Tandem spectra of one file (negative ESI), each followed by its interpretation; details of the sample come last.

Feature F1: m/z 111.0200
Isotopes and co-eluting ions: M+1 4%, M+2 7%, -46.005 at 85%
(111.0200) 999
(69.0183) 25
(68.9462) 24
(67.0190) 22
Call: Composition C4H3N2O2-; not identified further. Retention 213 s. CE 40.

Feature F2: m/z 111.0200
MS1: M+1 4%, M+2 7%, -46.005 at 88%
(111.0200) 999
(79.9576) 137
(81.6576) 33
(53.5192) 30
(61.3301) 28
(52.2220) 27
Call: Composition C4H3N2O2-; not identified further. A better scan would help confirm this. Retention 224 s. CE 40.

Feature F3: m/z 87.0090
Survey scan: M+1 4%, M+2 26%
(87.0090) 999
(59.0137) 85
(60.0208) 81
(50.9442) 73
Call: Best ion formula, uncertain: C3H3O3-. Retention 214 s. CE 40.

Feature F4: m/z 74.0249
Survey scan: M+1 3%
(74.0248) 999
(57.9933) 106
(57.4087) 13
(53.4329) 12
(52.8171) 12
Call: Tentatively Acetohydroxamic acid, CC(=O)NO (C2H5NO2, [M-H]-). Class: Carboxylic acids and derivatives. A better scan would help confirm this. Retention 229 s. CE 40.
Structure candidates for C2H5NO2 [M-H]-, most likely first: 0.69 Acetohydroxamic acid, CC(=O)NO; 0.31 something else
Peaks: 57.9933 CNO2- (CH4 lost); 74.0248 C2H4NO2- precursor

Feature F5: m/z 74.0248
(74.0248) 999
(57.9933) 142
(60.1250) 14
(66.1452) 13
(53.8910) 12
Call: Likely formula C2H5NO2 ([M-H]-, ion C2H4NO2-). A better scan would help confirm this. Retention 218 s. CE 40.
Structure candidates for C2H5NO2 [M-H]-, most likely first: 0.39 Acetohydroxamic acid, CC(=O)NO; 0.09 Glycine, NCC(=O)O; 0.04 1-(hydroxyamino)ethenol, C=C(O)NO; 0.48 something else
Peaks: 57.9933 CNO2- (CH4 lost); 74.0248 C2H4NO2- precursor

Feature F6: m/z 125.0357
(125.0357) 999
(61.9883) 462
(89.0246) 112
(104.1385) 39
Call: Best ion formula, uncertain: C5H5N2O2-. A better scan would help confirm this. Retention 229 s. CE 40.

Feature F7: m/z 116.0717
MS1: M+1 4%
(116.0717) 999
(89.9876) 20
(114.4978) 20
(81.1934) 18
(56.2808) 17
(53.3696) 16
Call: Composition C5H10NO2-; not identified further. A better scan would help confirm this. Retention 223 s. CE 40.

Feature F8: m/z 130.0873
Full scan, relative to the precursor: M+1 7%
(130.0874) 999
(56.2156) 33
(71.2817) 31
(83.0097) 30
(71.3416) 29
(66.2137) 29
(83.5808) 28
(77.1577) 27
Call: Composition C6H12NO2-; not identified further. A better scan would help confirm this. Retention 221 s. CE 40.

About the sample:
Species: Mus musculus
MS platform: Thermo Q Exactive Orbitrap
Study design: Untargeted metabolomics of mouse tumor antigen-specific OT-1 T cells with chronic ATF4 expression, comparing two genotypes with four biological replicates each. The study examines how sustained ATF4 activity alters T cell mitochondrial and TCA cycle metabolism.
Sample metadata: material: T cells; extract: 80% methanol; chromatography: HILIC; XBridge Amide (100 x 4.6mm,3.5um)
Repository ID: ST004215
